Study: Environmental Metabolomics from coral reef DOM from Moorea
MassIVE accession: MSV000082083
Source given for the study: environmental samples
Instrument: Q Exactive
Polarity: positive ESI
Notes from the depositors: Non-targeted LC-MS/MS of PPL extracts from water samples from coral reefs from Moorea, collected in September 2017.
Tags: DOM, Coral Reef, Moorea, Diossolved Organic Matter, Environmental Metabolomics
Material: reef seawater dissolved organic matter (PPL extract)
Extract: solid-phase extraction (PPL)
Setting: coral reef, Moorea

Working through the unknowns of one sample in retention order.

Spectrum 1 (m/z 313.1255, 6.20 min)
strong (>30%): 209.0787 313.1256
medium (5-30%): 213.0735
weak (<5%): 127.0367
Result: [M+Na]+ of C13H22O7; best candidate, uncertain: COC(=O)CC(C)OC(=O)CC(C)OC(=O)CC(C)O. Confidence 0.61.
Possible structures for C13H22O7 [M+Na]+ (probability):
COC(=O)CC(C)OC(=O)CC(C)OC(=O)CC(C)O, p=0.61
something else, p=0.39
Peak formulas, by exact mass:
m/z 127.0367 C4H8NaO3+
m/z 209.0787 C9H14NaO4+
m/z 213.0735 C8H14NaO5+
m/z 313.1256 precursor

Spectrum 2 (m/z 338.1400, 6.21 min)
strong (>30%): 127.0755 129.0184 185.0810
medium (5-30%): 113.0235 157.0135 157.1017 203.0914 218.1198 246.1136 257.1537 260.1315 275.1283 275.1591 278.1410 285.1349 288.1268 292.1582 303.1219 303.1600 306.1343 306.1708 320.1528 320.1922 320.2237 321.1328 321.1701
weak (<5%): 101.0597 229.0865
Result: Ion formula probably C15H25NNaO4S+. This ion alone may not settle the call. Confidence 0.73.
Peak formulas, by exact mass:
m/z 101.0597 C5H9O2+
m/z 113.0235 C5H5O3+
m/z 127.0755 C7H11O2+
m/z 129.0184 C5H5O4+
m/z 157.1017 C12H13+
m/z 185.0810 C9H13O4+
m/z 203.0914 C10H14NNaO2+•
m/z 229.0865 C9H18NaO3S+
m/z 246.1136 C9H21NNaO3S+
m/z 260.1315 C12H22NO3S+
m/z 288.1268 C13H22NO4S+

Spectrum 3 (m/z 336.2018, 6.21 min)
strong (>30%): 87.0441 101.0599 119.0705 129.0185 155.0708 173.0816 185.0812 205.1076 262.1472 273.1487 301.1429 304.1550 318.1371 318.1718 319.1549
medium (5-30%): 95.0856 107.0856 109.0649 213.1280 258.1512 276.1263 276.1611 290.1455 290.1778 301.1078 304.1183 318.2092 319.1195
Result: Ion formula probably C15H30NO7+. This ion alone may not settle the call.
